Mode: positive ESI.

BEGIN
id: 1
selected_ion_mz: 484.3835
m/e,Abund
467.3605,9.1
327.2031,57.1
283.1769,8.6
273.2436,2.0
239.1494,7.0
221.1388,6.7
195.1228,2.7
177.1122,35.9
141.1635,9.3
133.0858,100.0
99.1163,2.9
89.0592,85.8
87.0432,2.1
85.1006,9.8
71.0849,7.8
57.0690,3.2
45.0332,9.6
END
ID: Tentatively CCCCCCCCCCOCCOCCOCCOCCOCCOCCOCCO or a related isomer (C24H50O8, [M+NH4]+). Class: Organooxygen compounds. tR 0.6 min.
Candidates for C24H50O8 [M+NH4]+, with the chance of each: CCCCCCCCCCOCCOCCOCCOCCOCCOCCOCCO (0.65) | none of these (0.35)
Peak assignments: 45.0332 = C2H5O+ | 71.0849 = C5H11+ | 85.1006 = C6H13+ | 89.0592 = C4H9O2+ | 133.0858 = C6H13O3+ | 141.1635 = C10H21+ | 177.1122 = C8H17O4+ | 221.1388 = C10H21O5+ | 239.1494 = C10H23O6+ | 283.1769 = C12H27O7+ | 327.2031 = C14H31O8+ | 467.3605 = C24H51O8+

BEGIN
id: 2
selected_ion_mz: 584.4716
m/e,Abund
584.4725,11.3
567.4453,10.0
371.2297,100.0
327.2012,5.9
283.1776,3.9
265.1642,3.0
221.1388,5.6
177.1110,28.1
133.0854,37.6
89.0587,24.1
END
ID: Ion C30H66NO9+, likely [M+NH4]+ of C30H62O9; structure open. tR 0.6 min.
Candidates for C30H62O9 [M+NH4]+, with the chance of each: CCCCCCCCCCCCCCOCCOCCOCCOCCOCCOCCOCCOCCO (0.43) | CCCCCCCCCCCCC(C)OCCOCCOCCOCCOCCOCCOCCOCCO (in silico) (0.05) | none of these (0.52)
Peak assignments: 89.0587 = C4H9O2+ | 133.0854 = C6H13O3+ | 177.1110 = C8H17O4+ | 221.1388 = C10H21O5+ | 327.2012 = C14H31O8+ | 371.2297 = C16H35O9+ | 567.4453 = C30H63O9+ | 584.4725 = C30H66NO9+ precursor

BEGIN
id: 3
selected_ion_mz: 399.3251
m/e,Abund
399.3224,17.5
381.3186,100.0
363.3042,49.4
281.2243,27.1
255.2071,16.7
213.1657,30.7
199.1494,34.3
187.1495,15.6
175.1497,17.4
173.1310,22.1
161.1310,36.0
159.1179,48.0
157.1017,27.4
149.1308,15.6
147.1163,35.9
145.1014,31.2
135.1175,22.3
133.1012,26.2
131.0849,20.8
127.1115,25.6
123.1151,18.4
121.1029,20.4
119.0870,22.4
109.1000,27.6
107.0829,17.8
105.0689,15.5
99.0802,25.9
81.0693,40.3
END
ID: Ion formula C27H43O2+; adduct and structure open. Class: Steroids and steroid derivatives. tR 0.7 min.
Peak assignments: 81.0693 = C6H9+ | 99.0802 = C6H11O+ | 105.0689 = C8H9+ | 109.1000 = C8H13+ | 123.1151 = C9H15+ | 127.1115 = C8H15O+ | 131.0849 = C10H11+ | 133.1012 = C10H13+ | 135.1175 = C10H15+ | 145.1014 = C11H13+ | 147.1163 = C11H15+ | 149.1308 = C11H17+ | 157.1017 = C12H13+ | 159.1179 = C12H15+ | 161.1310 = C12H17+ | 173.1310 = C13H17+ | 187.1495 = C14H19+ | 199.1494 = C15H19+ | 255.2071 = C19H27+ | 281.2243 = C21H29+ | 363.3042 = C27H39+ | 399.3224 = C27H43O2+ precursor

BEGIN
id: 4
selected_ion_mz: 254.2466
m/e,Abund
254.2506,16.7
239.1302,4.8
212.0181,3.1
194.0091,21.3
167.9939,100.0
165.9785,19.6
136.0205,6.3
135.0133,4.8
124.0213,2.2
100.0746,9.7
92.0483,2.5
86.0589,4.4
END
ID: Ion formula C16H32NO+; adduct and structure open. Another ion of the same compound would help confirm this. Much of the strong signal is not assigned to this ion. tR 0.6 min.

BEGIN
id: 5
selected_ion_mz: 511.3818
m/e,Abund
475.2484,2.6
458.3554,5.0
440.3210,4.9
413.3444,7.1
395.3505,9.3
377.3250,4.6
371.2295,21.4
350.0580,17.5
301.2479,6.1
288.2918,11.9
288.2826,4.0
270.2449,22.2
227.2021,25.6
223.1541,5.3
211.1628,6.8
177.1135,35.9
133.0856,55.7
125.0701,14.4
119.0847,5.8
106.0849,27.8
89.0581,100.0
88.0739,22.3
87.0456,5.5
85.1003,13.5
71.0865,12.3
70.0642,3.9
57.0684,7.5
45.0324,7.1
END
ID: Ion formula probably C26H55O9+. tR 0.7 min.
Candidates for C26H54O9 [M+H]+, with the chance of each: CCCCCCCCCCOCCOCCOCCOCCOCCOCCOCCOCCO (0.39) | none of these (0.61)
Peak assignments: 45.0324 = C2H5O+ | 57.0684 = C4H9+ | 71.0865 = C5H11+ | 85.1003 = C6H13+ | 87.0456 = C4H7O2+ | 89.0581 = C4H9O2+ | 119.0847 = C9H11+ | 133.0856 = C6H13O3+ | 177.1135 = C8H17O4+ | 223.1541 = C10H23O5+ | 227.2021 = C14H27O2+ | 371.2295 = C16H35O9+ | 377.3250 = C21H45O5+ | 395.3505 = C25H47O3+

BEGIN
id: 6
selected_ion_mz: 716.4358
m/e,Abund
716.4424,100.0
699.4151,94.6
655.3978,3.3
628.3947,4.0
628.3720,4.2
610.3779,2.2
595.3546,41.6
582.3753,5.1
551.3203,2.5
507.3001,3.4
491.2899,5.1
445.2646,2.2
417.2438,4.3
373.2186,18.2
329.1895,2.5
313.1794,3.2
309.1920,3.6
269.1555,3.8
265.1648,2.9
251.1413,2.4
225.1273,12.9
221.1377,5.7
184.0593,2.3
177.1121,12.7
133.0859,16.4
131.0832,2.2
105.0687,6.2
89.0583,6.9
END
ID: Mass differences fit NH3 to 699.4151. By mass alone: 89.0583 C4H9O2+. Candidate ion formulas, none certain: C40H62NO10+ (100% of fragment height). tR 0.6 min.

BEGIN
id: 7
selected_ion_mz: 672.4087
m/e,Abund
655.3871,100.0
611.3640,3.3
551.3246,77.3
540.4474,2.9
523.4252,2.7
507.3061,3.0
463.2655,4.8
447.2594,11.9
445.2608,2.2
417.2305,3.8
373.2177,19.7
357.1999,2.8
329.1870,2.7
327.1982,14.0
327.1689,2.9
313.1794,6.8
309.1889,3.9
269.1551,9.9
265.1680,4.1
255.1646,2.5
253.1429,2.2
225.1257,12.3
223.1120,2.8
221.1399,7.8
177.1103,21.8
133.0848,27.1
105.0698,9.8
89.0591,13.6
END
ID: Ion formula probably C33H63KNO10+. Another ion of the same compound would help confirm this. tR 0.6 min.
Peak assignments: 89.0591 = C4H9O2+ | 105.0698 = C8H9+ | 133.0848 = C6H13O3+ | 177.1103 = C8H17O4+ | 269.1551 = C18H21O2+ | 327.1982 = C14H31O8+ | 373.2177 = C19H33O7+ | 447.2594 = C22H39O9+ | 463.2655 = C21H44KO8+

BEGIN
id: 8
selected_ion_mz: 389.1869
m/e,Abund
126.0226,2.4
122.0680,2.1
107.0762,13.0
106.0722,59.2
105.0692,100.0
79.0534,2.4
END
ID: Candidate ion formulas, none certain: C21H29N2O3S+ (89% of fragment height). tR 0.6 min.

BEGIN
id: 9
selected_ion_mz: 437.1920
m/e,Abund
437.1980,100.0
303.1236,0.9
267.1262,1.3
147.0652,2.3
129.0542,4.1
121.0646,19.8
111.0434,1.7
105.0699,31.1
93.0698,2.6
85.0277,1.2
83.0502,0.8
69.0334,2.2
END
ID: Candidate ion formulas, none certain: C26H29O6+ (95% of fragment height). tR 0.6 min.

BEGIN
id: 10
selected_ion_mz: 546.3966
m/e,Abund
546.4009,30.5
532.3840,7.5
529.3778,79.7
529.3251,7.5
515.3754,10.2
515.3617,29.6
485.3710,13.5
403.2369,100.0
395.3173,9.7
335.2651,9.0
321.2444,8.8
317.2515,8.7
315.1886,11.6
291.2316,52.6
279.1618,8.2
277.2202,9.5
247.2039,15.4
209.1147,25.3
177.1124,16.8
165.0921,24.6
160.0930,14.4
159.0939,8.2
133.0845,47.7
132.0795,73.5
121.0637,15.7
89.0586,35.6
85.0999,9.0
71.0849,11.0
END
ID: Ion formula C29H56NO8+; adduct and structure open. tR 0.6 min.
Peak assignments: 71.0849 = C5H11+ | 85.0999 = C6H13+ | 121.0637 = C8H9O+ | 165.0921 = C10H13O2+ | 209.1147 = C12H17O3+ | 247.2039 = C17H27O+ | 291.2316 = C19H31O2+ | 515.3617 = C28H51O8+ | 532.3840 = C28H54NO8+ | 546.4009 = C29H56NO8+ precursor

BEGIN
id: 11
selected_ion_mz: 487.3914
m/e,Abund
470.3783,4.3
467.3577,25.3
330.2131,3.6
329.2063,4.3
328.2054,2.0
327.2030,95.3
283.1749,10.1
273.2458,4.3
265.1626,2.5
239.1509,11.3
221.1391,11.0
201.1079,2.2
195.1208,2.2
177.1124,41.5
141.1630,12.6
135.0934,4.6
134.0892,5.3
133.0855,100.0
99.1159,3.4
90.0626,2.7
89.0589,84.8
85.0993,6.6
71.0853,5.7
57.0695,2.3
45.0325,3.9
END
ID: By mass alone: 141.1630 C10H21+, 89.0589 C4H9O2+, 85.0993 C6H13+, 71.0853 C5H11+. Commonly read as 89.0589 (polyethylene glycol unit), though other structures fit. tR 0.6 min.

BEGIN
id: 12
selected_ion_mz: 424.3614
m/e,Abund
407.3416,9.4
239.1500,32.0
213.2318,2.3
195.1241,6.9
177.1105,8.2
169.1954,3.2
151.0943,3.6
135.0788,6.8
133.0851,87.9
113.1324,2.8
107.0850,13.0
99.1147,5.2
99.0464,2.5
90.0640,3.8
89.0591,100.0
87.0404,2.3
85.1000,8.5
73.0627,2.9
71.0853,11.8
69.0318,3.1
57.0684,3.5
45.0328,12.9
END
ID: Likely Laureth-5, CCCCCCCCCCCCOCCOCCOCCOCCOCCO or a close isomer (C22H46O6, [M+NH4]+). Class: Organooxygen compounds. tR 0.6 min.
Candidates for C22H46O6 [M+NH4]+, with the chance of each: Laureth-5, CCCCCCCCCCCCOCCOCCOCCOCCOCCO (0.79) | none of these (0.21)
Peak assignments: 45.0328 = C2H5O+ | 71.0853 = C5H11+ | 85.1000 = C6H13+ | 99.1147 = C7H15+ | 107.0850 = C8H11+ | 135.0788 = C9H11O+ | 239.1500 = C10H23O6+

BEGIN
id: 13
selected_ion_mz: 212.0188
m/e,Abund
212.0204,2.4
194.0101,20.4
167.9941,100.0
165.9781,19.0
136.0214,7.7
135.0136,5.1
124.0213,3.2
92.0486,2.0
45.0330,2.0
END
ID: [M+H]+ of C9H9NOS2, probably 2-(1,3-benzothiazol-2-ylsulfanyl)ethanol, OCCSc1nc2ccccc2s1. Class: Benzothiazoles. tR 0.6 min.
Candidates for C9H9NOS2 [M+H]+, with the chance of each: 2-(1,3-benzothiazol-2-ylsulfanyl)ethanol, OCCSc1nc2ccccc2s1 (0.73) | 1-(1,3-benzothiazol-2-ylsulfanyl)ethanol, CC(O)Sc1nc2ccccc2s1 (0.03) | 2-(2,1-benzothiazol-3-ylsulfanyl)ethanol, OCCSc1snc2ccccc12 (0.03) | none of these (0.21)
Peak assignments: 136.0214 = C7H6NS+ (*c1nc2ccccc2s1) | 165.9781 = C7H4NS2+ | 167.9941 = C7H6NS2+ | 194.0101 = C9H8NS2+ | 212.0204 = C9H10NOS2+ precursor

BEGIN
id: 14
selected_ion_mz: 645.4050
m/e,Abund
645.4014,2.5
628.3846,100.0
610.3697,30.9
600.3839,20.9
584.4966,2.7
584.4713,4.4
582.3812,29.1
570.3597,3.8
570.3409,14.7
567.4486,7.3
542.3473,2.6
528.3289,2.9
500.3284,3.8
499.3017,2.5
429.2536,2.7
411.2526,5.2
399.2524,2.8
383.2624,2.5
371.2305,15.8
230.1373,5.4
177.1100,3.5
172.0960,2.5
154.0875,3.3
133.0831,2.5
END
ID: Mass differences fit H2O + NH3 to 610.3697, CH3NO to 600.3839. tR 0.6 min.

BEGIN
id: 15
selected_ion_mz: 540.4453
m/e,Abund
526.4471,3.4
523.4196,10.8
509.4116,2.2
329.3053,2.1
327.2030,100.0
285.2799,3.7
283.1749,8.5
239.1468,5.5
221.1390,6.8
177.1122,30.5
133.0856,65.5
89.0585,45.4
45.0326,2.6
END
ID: Tentatively CCCCCCCCCCCCCCOCCOCCOCCOCCOCCOCCOCCO or a related isomer (C28H58O8, [M+NH4]+). Class: Organooxygen compounds. tR 0.6 min.
Candidates for C28H58O8 [M+NH4]+, with the chance of each: CCCCCCCCCCCCCCOCCOCCOCCOCCOCCOCCOCCO (0.59) | none of these (0.41)
Peak assignments: 239.1468 = C10H23O6+ | 283.1749 = C12H27O7+ | 327.2030 = C14H31O8+ | 523.4196 = C28H59O8+

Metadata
Preparation in this study: UPLC-QTOF-MS of vinegar, positive mode.
Study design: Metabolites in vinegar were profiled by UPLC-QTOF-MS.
Method: positive mode UPLC-QTOF
Run type: pooled QC
Project: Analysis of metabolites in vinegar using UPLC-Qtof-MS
